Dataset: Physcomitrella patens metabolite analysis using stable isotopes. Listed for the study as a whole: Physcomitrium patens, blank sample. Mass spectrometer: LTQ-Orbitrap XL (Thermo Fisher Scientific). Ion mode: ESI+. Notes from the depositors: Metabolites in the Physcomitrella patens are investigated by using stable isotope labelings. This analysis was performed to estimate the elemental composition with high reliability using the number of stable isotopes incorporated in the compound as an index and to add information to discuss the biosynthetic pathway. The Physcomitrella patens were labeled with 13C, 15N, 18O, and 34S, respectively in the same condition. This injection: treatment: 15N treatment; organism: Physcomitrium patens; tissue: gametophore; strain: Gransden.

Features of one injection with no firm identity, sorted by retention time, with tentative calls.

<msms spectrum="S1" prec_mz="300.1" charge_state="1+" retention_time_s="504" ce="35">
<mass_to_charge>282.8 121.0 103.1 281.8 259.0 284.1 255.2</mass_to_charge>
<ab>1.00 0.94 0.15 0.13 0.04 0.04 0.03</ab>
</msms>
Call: Best ion formula, uncertain: C10H22NO9+. The call may need more than this one scan.

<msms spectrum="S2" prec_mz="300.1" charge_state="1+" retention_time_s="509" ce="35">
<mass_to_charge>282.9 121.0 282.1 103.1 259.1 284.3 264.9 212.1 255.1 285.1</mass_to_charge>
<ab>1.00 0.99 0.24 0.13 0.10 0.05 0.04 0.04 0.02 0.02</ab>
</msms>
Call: Best ion formula, uncertain: C10H22NO9+. The call may need more than this one scan.

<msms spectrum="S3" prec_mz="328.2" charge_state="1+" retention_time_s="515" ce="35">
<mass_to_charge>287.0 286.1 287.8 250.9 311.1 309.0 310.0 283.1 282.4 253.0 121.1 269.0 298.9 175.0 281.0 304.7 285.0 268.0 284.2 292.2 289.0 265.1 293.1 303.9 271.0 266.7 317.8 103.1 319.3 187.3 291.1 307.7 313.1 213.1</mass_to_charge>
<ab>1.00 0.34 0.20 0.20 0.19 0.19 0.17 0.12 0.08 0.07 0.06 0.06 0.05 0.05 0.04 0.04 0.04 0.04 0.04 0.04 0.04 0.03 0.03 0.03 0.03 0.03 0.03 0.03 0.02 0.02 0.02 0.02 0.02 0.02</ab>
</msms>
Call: Best ion formula, uncertain: C12H26NO9+. The call may need more than this one scan.

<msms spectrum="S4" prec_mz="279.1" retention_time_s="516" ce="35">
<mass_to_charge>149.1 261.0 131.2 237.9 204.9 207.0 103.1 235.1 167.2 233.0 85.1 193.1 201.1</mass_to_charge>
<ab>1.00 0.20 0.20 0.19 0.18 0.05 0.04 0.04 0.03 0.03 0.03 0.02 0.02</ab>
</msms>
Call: Best ion formula, uncertain: C13H15N2O5+. The call may need more than this one scan.

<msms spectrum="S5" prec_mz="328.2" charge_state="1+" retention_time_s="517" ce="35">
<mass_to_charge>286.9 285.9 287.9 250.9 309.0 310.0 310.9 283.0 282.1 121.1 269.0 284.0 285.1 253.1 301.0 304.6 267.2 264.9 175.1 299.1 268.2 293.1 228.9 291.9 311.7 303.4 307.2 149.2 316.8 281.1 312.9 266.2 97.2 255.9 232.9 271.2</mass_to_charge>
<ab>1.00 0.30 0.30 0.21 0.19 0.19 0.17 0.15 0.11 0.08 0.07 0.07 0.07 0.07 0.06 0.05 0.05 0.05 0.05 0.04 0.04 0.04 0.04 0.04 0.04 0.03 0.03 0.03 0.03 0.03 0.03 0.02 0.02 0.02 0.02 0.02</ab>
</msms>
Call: Best ion formula, uncertain: C12H26NO9+. The call may need more than this one scan.

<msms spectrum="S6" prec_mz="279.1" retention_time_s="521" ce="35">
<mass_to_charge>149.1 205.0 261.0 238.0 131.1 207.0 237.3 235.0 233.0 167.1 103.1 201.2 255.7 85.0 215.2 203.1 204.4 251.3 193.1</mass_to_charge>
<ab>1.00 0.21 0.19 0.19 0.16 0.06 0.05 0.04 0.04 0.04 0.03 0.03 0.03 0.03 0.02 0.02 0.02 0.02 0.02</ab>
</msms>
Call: Best ion formula, uncertain: C13H15N2O5+. The call may need more than this one scan. (p = 0.74) The spectrum may be mixed.

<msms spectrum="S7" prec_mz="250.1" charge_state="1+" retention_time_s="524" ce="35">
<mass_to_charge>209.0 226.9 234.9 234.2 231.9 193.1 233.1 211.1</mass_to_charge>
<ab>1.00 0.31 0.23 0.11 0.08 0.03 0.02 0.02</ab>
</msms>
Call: Reads as inorganic or metal-containing ion. A better scan would help confirm this. (p = 0.78)

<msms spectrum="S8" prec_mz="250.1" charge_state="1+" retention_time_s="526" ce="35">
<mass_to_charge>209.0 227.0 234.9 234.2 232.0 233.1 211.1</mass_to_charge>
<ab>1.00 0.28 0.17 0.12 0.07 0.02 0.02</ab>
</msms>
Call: Reads as inorganic or metal-containing ion. A better scan would help confirm this. (p = 0.78)
